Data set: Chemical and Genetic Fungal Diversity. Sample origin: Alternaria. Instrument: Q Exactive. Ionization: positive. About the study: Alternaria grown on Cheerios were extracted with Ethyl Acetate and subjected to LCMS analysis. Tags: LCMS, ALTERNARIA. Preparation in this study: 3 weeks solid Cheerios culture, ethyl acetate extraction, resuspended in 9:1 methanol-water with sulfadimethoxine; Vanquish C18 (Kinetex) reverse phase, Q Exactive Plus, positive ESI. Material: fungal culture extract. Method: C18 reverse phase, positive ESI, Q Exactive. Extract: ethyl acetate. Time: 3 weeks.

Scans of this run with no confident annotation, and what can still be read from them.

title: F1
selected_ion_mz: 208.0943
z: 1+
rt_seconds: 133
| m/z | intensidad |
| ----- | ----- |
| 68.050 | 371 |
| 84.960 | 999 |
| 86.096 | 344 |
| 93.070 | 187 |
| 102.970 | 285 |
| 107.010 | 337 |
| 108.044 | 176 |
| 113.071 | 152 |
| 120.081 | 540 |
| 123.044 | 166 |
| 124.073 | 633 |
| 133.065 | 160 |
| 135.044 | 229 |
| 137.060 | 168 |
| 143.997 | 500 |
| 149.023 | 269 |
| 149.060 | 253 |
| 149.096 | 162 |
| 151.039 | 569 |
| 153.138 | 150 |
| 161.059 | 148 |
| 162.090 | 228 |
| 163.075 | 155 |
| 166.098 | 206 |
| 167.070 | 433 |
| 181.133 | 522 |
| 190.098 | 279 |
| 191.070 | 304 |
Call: Composition C9H15NNaO3+; not identified further. This ion alone may not settle the call.

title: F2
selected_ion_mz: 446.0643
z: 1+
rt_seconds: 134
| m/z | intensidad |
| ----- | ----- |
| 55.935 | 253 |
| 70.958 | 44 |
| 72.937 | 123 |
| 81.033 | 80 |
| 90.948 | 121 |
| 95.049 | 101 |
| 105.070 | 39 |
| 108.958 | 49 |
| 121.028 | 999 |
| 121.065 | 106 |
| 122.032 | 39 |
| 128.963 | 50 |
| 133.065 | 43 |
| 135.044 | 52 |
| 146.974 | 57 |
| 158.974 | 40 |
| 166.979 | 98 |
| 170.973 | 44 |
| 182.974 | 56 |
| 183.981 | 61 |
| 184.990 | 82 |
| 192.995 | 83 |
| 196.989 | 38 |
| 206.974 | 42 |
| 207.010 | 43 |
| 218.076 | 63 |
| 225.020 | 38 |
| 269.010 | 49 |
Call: By mass alone: 121.065 C8H9O+, 95.049 C6H7O+, 81.033 C5H5O+. Formula candidates: C19H16N3O8S+ (71% of fragment height).

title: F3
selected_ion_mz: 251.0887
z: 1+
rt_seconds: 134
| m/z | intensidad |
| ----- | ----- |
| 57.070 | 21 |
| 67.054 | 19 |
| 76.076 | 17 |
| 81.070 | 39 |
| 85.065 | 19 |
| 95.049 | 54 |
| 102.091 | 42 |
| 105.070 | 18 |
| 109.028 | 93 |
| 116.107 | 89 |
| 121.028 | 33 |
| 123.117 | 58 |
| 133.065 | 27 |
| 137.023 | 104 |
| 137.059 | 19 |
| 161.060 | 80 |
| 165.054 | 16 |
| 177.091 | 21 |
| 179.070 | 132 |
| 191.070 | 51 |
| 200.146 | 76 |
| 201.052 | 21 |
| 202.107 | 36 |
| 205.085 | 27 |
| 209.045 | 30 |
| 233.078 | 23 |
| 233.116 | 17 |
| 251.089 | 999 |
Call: C11H16NaO5+; most likely C11H16O5 as [M+Na]+. No structure assigned. This scan alone may not settle the call.
Annotated peaks: 251.089 C11H16NaO5+ precursor; 233.078 C11H14NaO4+ (loss of H2O); 191.070 C11H11O3+ (loss of H5NaO2); 179.070 C10H11O3+ (loss of CH5NaO2); 177.091 C11H13O2+ (loss of H3NaO3); 165.054 C9H9O3+ (loss of C2H7NaO2); 161.060 C10H9O2+ (loss of CH7NaO3); 137.059 C8H9O2+; 137.023 C7H5O3+; 133.065 C9H9O+; 123.117 C9H15+; 121.028 C7H5O2+; 109.028 C6H5O2+; 105.070 C8H9+; 95.049 C6H7O+; 85.065 C5H9O+; 81.070 C6H9+; 67.054 C5H7+; 57.070 C4H9+

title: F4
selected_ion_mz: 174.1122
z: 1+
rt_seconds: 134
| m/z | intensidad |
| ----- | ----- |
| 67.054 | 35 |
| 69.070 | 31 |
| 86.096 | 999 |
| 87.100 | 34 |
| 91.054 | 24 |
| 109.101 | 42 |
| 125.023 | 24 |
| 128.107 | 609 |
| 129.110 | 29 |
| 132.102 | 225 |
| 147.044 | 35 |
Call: [M+H]+ of C8H15NO3; a weak lead is N-acetyl-l-leucine, CC(=O)NC(CC(C)C)C(=O)O or something close to it.
Annotated peaks: 132.102 C6H14NO2+ (loss of C2H2O); 128.107 C7H14NO+ (loss of CH2O2); 86.096 C5H12N+ (loss of C3H4O3)
Ranked candidates for C8H15NO3 [M+H]+: N-acetyl-l-leucine, CC(=O)NC(CC(C)C)C(=O)O, p=0.64; N-Acetyl-allo-isoleucine, CCC(C)C(NC(C)=O)C(=O)O, p=0.06; N-acetyl-d-norleucine, CCCCC(NC(C)=O)C(=O)O, p=0.06; not listed, p=0.24

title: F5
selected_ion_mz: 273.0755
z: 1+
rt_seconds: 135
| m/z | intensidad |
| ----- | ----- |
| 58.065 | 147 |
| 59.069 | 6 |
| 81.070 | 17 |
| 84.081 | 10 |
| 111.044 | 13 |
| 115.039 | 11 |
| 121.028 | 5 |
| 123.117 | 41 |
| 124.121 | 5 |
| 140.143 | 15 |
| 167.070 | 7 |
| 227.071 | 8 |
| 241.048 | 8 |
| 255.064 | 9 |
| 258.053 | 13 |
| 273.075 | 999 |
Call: Best ion formula, uncertain: C15H13O5+.

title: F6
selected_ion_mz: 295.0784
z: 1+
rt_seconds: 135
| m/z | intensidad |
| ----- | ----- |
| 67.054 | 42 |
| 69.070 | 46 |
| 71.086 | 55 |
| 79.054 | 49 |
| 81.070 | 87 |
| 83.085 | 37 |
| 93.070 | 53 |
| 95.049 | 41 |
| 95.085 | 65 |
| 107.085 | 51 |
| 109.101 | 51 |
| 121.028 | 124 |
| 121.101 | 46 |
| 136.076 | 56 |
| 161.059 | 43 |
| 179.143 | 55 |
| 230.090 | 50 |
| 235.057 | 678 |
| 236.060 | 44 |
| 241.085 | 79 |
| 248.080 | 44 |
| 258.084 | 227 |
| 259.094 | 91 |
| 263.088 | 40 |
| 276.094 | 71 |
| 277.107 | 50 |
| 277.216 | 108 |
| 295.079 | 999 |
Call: Best ion formula, uncertain: C12H16NaO7+.
Annotated peaks: 295.079 C12H16NaO7+ precursor; 235.057 C10H12NaO5+ (loss of C2H4O2); 161.059 C10H9O2+; 121.028 C7H5O2+; 109.101 C8H13+; 107.085 C8H11+; 95.085 C7H11+; 95.049 C6H7O+; 93.070 C7H9+; 83.085 C6H11+; 81.070 C6H9+; 79.054 C6H7+; 71.086 C5H11+; 69.070 C5H9+; 67.054 C5H7+

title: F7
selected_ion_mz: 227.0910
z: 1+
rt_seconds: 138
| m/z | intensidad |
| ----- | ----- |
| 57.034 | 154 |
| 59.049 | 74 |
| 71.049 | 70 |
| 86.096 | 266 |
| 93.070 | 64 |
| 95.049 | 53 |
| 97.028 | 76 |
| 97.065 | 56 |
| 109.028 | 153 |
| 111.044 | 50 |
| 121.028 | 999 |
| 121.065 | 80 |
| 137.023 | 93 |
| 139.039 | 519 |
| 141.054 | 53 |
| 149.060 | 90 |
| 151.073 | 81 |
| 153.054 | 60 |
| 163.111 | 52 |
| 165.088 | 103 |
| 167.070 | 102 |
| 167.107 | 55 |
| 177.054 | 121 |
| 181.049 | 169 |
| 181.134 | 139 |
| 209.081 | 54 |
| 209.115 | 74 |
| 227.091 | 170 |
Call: Neutral losses: C2H6O to 181.049, C2H4O2 to 167.070. By mass alone: 167.107 C10H15O2+, 153.054 C8H9O3+, 141.054 C7H9O3+, 139.039 C7H7O3+, 121.065 C8H9O+, 109.028 C6H5O2+, 97.065 C6H9O+, 97.028 C5H5O2+, 95.049 C6H7O+, 93.070 C7H9+, 71.049 C4H7O+, 59.049 C3H7O+, 57.034 C3H5O+.

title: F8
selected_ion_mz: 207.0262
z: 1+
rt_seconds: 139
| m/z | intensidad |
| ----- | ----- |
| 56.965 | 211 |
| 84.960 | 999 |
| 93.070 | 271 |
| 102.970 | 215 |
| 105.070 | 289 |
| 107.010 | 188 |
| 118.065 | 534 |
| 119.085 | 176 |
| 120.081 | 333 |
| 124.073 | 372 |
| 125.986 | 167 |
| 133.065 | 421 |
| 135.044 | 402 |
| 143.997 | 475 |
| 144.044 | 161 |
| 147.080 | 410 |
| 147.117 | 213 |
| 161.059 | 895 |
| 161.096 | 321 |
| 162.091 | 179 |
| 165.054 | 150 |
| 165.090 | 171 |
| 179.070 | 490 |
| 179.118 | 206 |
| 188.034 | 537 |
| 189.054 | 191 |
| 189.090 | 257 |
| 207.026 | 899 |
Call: No confident match or formula.

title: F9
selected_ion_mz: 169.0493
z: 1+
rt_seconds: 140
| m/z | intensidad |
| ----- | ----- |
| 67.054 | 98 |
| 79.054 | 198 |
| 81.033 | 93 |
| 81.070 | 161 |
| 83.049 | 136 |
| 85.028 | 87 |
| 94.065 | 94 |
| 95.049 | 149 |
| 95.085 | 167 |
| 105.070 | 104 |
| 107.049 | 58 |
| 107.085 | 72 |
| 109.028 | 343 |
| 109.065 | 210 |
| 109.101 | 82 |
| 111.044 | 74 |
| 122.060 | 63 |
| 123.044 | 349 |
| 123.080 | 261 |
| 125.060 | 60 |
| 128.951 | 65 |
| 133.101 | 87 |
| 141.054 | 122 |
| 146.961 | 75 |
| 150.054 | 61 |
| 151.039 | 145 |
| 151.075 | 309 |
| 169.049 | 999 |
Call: C8H9O4+; most likely C8H8O4 as [M+H]+. No structure assigned.
Annotated peaks: 169.049 C8H9O4+ precursor; 151.039 C8H7O3+ (loss of H2O); 141.054 C7H9O3+ (loss of CO); 125.060 C7H9O2+ (loss of CO2); 123.044 C7H7O2+ (loss of CH2O2); 111.044 C6H7O2+ (loss of C2H2O2); 109.028 C6H5O2+ (loss of C2H4O2); 107.049 C7H7O+ (loss of CH2O3); 95.049 C6H7O+ (loss of C2H2O3); 85.028 C4H5O2+ (loss of C4H4O2); 83.049 C5H7O+ (loss of C3H2O3); 81.070 C6H9+ (loss of C2O4); 81.033 C5H5O+ (loss of C3H4O3); 79.054 C6H7+ (loss of C2H2O4); 67.054 C5H7+
Ranked candidates for C8H8O4 [M+H]+: Norcantharidin, O=C1OC(=O)C2C3CCC(O3)C12, p=0.09; 5,7,9-trioxatricyclo[6.3.0.02,6]undec-10-en-4-one, O=C1CC2C(O1)OC1OC=CC12, p=0.04; not listed, p=0.87

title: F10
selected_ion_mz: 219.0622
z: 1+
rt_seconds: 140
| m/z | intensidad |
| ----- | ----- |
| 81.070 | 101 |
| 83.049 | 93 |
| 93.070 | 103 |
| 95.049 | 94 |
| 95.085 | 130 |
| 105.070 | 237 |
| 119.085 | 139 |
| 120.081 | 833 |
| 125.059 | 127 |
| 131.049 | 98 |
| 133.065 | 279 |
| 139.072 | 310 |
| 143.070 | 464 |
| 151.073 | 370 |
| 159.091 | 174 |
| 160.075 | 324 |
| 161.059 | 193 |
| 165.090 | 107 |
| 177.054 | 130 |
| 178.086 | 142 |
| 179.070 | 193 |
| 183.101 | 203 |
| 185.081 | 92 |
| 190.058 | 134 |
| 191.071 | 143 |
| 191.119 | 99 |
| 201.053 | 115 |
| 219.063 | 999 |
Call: By mass alone: 143.070 C7H11O3+, 125.059 C7H9O2+, 119.085 C9H11+, 105.070 C8H9+, 95.085 C7H11+, 95.049 C6H7O+, 93.070 C7H9+, 83.049 C5H7O+, 81.070 C6H9+.

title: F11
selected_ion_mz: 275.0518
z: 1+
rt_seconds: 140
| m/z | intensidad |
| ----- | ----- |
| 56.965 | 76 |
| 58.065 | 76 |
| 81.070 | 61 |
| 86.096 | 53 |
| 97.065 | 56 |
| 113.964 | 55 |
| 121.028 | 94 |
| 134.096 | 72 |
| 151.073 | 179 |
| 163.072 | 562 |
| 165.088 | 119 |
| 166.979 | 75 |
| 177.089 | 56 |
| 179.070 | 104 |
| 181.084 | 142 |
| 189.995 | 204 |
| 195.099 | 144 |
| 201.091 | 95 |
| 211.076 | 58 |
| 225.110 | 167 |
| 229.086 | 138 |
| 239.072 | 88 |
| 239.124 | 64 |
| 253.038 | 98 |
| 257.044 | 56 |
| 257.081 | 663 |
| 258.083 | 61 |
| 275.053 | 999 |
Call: Composition C12H12NaO6+; not identified further. This ion alone may not settle the call.

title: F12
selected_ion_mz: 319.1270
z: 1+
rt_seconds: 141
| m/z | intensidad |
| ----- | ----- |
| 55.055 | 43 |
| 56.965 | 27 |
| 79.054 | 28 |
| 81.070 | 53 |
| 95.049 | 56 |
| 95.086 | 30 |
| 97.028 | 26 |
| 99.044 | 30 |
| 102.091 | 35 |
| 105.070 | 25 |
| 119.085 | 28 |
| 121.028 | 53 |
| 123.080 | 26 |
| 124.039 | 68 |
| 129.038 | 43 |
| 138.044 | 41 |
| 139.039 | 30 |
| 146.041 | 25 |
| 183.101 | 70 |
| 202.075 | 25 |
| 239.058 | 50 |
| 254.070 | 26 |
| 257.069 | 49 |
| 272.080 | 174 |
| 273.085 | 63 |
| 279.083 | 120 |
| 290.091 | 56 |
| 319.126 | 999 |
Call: By mass alone: 139.039 C7H7O3+, 124.039 C6H6NO2+, 123.080 C8H11O+, 119.085 C9H11+, 105.070 C8H9+, 102.091 C5H12NO+, 99.044 C5H7O2+, 97.028 C5H5O2+, 95.086 C7H11+, 95.049 C6H7O+, 81.070 C6H9+, 79.054 C6H7+, 55.055 C4H7+.

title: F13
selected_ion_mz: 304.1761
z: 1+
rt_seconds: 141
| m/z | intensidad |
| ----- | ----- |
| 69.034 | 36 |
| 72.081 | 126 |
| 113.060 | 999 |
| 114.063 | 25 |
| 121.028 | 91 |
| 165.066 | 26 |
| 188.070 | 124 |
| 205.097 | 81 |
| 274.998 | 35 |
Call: [M+NH4]+ of C14H22O6, probably C=C(C)C(=O)OCCOCCOCCOC(=O)C(=C)C.
Annotated peaks: 188.070 C11H10NO2+; 121.028 C7H5O2+; 113.060 C6H9O2+ (*CCOC(=O)C(=C)C)
Ranked candidates for C14H22O6 [M+NH4]+: C=C(C)C(=O)OCCOCCOCCOC(=O)C(=C)C, p=0.71; not listed, p=0.29

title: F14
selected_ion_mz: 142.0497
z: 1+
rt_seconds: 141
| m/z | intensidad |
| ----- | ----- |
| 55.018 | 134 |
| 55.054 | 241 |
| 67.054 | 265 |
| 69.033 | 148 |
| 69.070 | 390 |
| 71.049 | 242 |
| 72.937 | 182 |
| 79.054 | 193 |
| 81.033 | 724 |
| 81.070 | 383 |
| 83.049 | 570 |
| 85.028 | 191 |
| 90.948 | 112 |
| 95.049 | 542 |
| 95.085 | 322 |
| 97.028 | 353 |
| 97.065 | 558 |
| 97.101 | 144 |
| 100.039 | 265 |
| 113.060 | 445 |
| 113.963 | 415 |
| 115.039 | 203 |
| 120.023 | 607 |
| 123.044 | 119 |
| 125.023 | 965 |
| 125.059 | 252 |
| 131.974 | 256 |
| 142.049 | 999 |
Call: Composition C6H8NO3+; not identified further.

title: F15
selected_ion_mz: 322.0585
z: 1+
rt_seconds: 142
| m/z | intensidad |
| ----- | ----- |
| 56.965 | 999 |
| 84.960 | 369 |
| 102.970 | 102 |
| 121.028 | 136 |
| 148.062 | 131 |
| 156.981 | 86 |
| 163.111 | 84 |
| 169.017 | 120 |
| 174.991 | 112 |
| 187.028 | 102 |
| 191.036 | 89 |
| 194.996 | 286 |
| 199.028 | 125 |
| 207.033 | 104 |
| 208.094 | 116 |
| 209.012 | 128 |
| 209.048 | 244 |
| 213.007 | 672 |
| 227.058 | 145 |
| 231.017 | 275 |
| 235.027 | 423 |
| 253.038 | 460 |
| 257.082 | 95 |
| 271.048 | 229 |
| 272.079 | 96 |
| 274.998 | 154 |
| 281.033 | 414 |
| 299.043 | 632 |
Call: Likely calcium adduct ion: CaC13H16NO6+.

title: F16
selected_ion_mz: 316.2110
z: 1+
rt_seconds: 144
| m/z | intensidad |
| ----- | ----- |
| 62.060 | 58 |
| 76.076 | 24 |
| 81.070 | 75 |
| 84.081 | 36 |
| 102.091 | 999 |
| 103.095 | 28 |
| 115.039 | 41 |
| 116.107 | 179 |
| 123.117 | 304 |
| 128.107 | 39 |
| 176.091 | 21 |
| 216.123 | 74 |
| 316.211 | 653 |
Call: [M+H]+ of C16H29NO5; a weak lead is COC(=O)CCC(=O)OCCN1C(C)(C)CC(O)CC1(C)C or something close to it. Class: Fatty Acyls.
Annotated peaks: 316.211 C16H30NO5+ precursor; 216.123 C10H18NO4+; 123.117 C9H15+; 116.107 C6H14NO+; 115.039 C5H7O3+; 102.091 C5H12NO+; 81.070 C6H9+; 62.060 C2H8NO+
Ranked candidates for C16H29NO5 [M+H]+: COC(=O)CCC(=O)OCCN1C(C)(C)CC(O)CC1(C)C, p=0.21; C=C(CC(=O)OC)OOCCN1C(C)(C)CC(O)CC1(C)C, p=0.06; COC(=O)CCC(=O)OCCN1C(C)(C)CCC(O)C1(C)C, p=0.05; COC(=O)CCC(=O)OC1CC(C)(C)N(CCO)C(C)(C)C1 (in silico), p=0.03; not listed, p=0.65

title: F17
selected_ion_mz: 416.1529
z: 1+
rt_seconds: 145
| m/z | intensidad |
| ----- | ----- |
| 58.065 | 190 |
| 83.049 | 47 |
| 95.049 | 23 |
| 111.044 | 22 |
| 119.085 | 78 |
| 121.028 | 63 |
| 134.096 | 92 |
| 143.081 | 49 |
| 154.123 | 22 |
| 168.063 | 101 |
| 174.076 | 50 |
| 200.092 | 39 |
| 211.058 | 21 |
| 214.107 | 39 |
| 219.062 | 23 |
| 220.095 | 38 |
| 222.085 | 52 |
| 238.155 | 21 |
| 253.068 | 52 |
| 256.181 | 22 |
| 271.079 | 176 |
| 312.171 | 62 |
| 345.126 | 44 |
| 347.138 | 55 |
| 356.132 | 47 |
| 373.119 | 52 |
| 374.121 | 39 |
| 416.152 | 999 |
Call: Neutral losses: C2H4O2 to 356.132. By mass alone: 174.076 C7H12NO4+, 154.123 C9H16NO+, 143.081 C6H11N2O2+, 134.096 C9H12N+, 119.085 C9H11+, 111.044 C6H7O2+, 95.049 C6H7O+, 83.049 C5H7O+, 58.065 C3H8N+.

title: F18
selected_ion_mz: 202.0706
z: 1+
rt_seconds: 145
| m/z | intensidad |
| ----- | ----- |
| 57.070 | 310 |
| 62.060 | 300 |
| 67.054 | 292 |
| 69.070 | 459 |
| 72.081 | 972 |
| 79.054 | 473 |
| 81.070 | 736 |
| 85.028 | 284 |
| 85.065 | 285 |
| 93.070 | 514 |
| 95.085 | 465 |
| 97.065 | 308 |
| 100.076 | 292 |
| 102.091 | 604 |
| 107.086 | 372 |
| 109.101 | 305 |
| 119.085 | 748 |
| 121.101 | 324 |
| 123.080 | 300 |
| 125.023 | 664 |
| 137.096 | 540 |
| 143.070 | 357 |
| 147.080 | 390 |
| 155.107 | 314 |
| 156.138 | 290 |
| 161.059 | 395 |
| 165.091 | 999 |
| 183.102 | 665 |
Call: Best ion formula, uncertain: C8H12NO5+. This scan alone may not settle the call.
Annotated peaks: 143.070 C7H11O3+ (loss of CHNO2); 125.023 C6H5O3+ (loss of C2H7NO2); 97.065 C6H9O+; 95.085 C7H11+; 93.070 C7H9+; 85.065 C5H9O+; 85.028 C4H5O2+; 81.070 C6H9+; 79.054 C6H7+; 69.070 C5H9+; 67.054 C5H7+; 57.070 C4H9+

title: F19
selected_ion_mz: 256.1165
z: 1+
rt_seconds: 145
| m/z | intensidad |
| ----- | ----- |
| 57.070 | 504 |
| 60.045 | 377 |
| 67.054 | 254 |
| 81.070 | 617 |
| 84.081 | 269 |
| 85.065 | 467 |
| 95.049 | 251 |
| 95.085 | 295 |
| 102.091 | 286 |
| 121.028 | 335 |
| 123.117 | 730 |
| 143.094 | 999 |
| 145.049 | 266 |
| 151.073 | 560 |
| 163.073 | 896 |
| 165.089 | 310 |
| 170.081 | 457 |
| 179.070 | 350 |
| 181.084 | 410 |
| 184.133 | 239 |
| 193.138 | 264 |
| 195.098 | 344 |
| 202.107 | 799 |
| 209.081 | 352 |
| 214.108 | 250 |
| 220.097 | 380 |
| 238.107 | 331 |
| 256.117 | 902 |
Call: Best ion formula, uncertain: C12H18NO5+. This scan alone may not settle the call.
Annotated peaks: 256.117 C12H18NO5+ precursor; 238.107 C12H16NO4+ (loss of H2O); 220.097 C12H14NO3+ (loss of 2 H2O); 214.108 C10H16NO4+ (loss of C2H2O); 209.081 C11H13O4+ (loss of CH5NO); 202.107 C9H16NO4+ (loss of C3H2O); 184.133 C10H18NO2+ (loss of C2O3); 179.070 C10H11O3+ (loss of C2H7NO2); 170.081 C8H12NO3+ (loss of C4H6O2); 145.049 C6H9O4+; 123.117 C9H15+; 121.028 C7H5O2+; 102.091 C5H12NO+; 95.085 C7H11+; 95.049 C6H7O+; 85.065 C5H9O+; 84.081 C5H10N+; 81.070 C6H9+; 67.054 C5H7+; 60.045 C2H6NO+; 57.070 C4H9+
